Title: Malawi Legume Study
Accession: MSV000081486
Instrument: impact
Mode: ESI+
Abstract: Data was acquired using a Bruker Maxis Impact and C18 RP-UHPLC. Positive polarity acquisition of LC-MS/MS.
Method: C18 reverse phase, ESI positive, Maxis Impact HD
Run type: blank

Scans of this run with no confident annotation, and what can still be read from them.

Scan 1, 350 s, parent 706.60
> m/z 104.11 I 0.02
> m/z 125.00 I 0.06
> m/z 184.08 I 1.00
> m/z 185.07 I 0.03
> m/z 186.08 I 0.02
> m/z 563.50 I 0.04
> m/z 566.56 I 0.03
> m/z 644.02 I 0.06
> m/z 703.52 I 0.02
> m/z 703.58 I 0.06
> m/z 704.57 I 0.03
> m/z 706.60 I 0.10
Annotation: Best ion formula, uncertain: C39H82N2O6P+. What was isolated is the M+1 isotope of that ion. (p = 0.71)

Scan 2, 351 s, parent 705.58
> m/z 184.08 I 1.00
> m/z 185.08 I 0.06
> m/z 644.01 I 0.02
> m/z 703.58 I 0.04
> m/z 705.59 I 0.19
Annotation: C39H82N2O6P+; most likely C39H81N2O6P as [M+H]+. No structure assigned. A better scan would help confirm this. (p = 0.77)

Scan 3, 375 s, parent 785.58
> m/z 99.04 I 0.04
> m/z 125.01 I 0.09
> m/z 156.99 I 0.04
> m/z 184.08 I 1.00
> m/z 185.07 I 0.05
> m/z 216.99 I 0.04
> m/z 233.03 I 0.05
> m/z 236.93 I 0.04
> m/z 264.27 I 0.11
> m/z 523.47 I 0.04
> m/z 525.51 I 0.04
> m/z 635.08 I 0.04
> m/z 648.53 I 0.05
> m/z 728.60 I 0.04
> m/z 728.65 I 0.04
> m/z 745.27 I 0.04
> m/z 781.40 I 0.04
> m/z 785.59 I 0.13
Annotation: Best ion formula, uncertain: C43H82N2O8P+. Another ion of the same compound would help confirm this. (p = 0.72)

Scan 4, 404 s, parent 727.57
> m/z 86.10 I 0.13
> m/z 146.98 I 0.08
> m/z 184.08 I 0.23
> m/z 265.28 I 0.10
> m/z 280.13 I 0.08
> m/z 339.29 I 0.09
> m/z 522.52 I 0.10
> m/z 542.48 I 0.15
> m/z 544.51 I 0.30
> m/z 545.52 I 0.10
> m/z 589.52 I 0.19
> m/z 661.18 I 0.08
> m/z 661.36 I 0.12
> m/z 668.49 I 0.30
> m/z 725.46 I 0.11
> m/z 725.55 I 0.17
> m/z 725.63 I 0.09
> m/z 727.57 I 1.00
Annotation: Composition C39H81N2NaO6P+; not identified further. Another ion of the same compound would help confirm this.

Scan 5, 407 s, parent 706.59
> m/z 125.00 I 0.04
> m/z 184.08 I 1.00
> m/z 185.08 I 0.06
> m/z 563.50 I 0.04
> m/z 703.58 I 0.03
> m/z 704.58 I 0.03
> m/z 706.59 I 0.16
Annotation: Tentatively the lipid SM 34:0;O2 (C39H81N2O6P, [M+H]+). What was isolated is the M+1 isotope of that ion. (p = 0.65)

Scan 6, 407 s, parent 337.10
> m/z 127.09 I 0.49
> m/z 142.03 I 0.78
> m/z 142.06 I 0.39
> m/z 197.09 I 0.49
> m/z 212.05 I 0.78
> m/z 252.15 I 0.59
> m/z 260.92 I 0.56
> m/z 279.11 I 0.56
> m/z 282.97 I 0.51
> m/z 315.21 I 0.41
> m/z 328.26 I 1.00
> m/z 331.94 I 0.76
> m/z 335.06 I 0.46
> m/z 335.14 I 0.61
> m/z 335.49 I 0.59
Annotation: Best ion formula, uncertain: C20H18O3P+. Possibly formed in the source.

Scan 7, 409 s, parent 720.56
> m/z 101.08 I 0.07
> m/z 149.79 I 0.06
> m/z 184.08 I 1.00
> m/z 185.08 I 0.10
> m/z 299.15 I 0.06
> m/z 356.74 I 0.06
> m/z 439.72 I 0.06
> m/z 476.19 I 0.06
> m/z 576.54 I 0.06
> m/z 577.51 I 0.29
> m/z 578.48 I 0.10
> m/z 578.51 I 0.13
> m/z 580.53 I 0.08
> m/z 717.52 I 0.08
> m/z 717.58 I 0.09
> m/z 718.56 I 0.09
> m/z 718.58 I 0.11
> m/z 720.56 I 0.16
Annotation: Best ion formula, uncertain: C39H79NO8P+. A better scan would help confirm this.

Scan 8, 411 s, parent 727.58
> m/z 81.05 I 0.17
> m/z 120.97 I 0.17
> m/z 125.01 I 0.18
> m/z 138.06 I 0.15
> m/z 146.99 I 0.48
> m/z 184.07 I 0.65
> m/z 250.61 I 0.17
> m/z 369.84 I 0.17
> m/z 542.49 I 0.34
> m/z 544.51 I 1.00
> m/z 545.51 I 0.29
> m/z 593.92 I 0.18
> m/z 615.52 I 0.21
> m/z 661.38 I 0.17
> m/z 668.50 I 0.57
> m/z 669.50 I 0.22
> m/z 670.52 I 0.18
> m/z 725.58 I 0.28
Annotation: Tentatively the lipid SM 34:0;O2 (C39H81N2O6P, [M+Na]+). Another ion of the same compound would help confirm this. (p = 0.59)
